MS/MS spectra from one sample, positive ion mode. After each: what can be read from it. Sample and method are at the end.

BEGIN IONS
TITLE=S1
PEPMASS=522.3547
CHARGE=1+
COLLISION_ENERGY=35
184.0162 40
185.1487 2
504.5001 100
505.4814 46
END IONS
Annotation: Tentative composition C26H53NO7P+. A better scan would help confirm this. Much of the strong signal is not assigned to this ion. Eluted at 93.3 min.

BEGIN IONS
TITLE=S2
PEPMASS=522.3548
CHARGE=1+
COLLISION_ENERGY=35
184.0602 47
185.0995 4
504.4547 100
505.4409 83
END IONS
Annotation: Tentative composition C26H53NO7P+. A better scan would help confirm this. Much of the strong signal is not assigned to this ion. Eluted at 93.3 min.

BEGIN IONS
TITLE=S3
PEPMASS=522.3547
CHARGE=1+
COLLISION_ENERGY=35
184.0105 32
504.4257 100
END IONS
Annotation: Tentative composition C26H53NO7P+. A better scan would help confirm this. Much of the strong signal is not assigned to this ion. Eluted at 93.3 min.

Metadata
Listed for the study as a whole: Petroselinum crispum, blank sample
Instrument: LTQ-FT (Thermo Fisher Scientific)
Sample: treatment: cultivation shelf grown; cultivar: Paramount; tissue: root; organism: Petroselinum crispum
Title: LC-MS analysis of parsley
Accession: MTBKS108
